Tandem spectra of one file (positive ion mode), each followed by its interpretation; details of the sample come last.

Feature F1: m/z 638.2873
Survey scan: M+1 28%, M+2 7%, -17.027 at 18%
- MAJOR [over 20%]: 85.0287 [C4H5O2+]	97.0285 [C5H5O2+]	143.0704 [C7H11O3+]	203.0915 [C9H15O5+]
- MODERATE [5 to 20%]: 59.0498 [C3H7O+]	113.0598 [C6H9O2+]	117.0547 [C5H9O3+]	127.0389 [C6H7O3+]	155.0703 [C8H11O3+]	185.0812 [C9H13O4+]	221.1026 [C9H17O6+]	279.1440 [C12H23O7+]
- MINOR [up to 5%]: 69.0339	81.0338 [C5H5O+]	87.0444 [C4H7O2+]	99.0443 [C5H7O2+]	103.0389 [C4H7O3+]	109.0288	111.0441	127.0753 [C7H11O2+]	144.0741	145.0497	383.1561
Result: Ion C24H48NO18+, likely [M+NH4]+ of C24H44O18; structure open. Retention time: 2.1 min. Collision energy 30.

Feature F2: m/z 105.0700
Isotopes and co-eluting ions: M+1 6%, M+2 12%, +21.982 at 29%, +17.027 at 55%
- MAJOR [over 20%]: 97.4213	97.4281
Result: The ion is C8H9+. May be an in-source fragment. Some main peaks are unassigned, so the spectrum may be mixed. Retention time: 2.1 min. Collision energy 30.

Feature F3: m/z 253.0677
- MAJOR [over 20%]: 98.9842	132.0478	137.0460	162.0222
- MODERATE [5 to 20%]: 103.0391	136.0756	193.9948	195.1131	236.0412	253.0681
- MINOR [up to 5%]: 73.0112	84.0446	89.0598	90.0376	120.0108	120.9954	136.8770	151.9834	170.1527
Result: Tentative formulas, best first: C8H17N2O3S2+, score 0.93. The first would be C8H16N2O3S2 as [M+H]+. Under C8H17N2O3S2+: peaks explained: 236.0412 C8H14NO3S2+, 193.9948 C5H8NO3S2+, 162.0222 C5H8NO3S+, 137.0460 C5H13S2+, 136.0756 C8H10NO+, 132.0478 C5H10NOS+, 120.9954 C3H5O3S+, 103.0391 C4H7O3+, 90.0376 C3H8NS+, 73.0112 C3H5S+. The spectrum may be mixed. Retention time: 1.7 min. Collision energy 30.

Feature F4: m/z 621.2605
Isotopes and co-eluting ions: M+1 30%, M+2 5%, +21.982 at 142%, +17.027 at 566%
- MAJOR [over 20%]: 85.0287 [C4H5O2+]	97.0286 [C5H5O2+]	143.0704 [C7H11O3+]	203.0922 [C9H15O5+]
- MODERATE [5 to 20%]: 59.0499 [C3H7O+]	117.0551 [C5H9O3+]	127.0393 [C6H7O3+]	185.0812 [C9H13O4+]	221.1027 [C9H17O6+]
- MINOR [up to 5%]: 81.0339 [C5H5O+]	94.9648	103.0390	127.0756	563.2691
Result: Ion C24H45O18+, likely [M+H]+ of C24H44O18; structure open. Retention time: 2.1 min. Collision energy 30.

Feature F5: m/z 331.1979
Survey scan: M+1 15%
- MAJOR [over 20%]: 70.0658 [C4H8N+]	98.9842	112.0758 [C6H10NO+]	140.0707 [C7H10NO2+ loss of C7H17N3O3]	286.1402 [C12H20N3O5+ loss of C2H7N]
- MODERATE [5 to 20%]: 57.0706 [C4H9+]	72.0814 [C4H10N+]	79.0273	130.0502 [C5H8NO3+]	147.0766 [C5H11N2O3+ loss of C9H16N2O2]	176.9896	199.1110	259.9305	263.9070	304.1024	313.2738
Result: Ion C14H27N4O5+, likely [M+H]+ of C14H26N4O5; structure open. This scan alone may not settle the call. Retention time: 2.0 min. Collision energy 30.
Possible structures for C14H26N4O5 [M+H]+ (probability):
  0.23 Ala-Leu-Gln, CC(C)CC(NC(=O)C(C)N)C(=O)NC(CCC(N)=O)C(=O)O
  0.10 Ala-Ile-Gln, CCC(C)C(NC(=O)C(C)N)C(=O)NC(CCC(N)=O)C(=O)O
  0.67 not listed

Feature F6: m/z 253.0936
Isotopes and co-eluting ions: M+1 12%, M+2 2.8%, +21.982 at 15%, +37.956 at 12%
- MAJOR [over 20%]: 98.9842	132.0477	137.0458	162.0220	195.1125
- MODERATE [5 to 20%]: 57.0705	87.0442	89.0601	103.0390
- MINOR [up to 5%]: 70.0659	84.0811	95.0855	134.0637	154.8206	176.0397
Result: Ion C10H13N4O4+, likely [M+H]+ of C10H12N4O4; structure open. Some main peaks are unassigned, so the spectrum may be mixed. Retention time: 1.7 min. Collision energy 30.

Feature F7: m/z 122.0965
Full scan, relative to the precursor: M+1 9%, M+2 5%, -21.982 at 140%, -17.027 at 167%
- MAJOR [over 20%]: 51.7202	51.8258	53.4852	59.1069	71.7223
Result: Best ion formula, uncertain: C8H12N+. This scan alone may not settle the call. Some main peaks are unassigned, so the spectrum may be mixed. Retention time: 2.0 min. Collision energy 30.

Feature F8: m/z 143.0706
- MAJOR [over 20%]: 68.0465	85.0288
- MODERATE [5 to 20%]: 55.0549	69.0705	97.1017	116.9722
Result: The ion is C7H11O3+. This scan alone may not settle the call. The spectrum may be mixed. Retention time: 2.0 min. Collision energy 30.

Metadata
Acquired on: Thermo Scientific Q Exactive Plus
Repository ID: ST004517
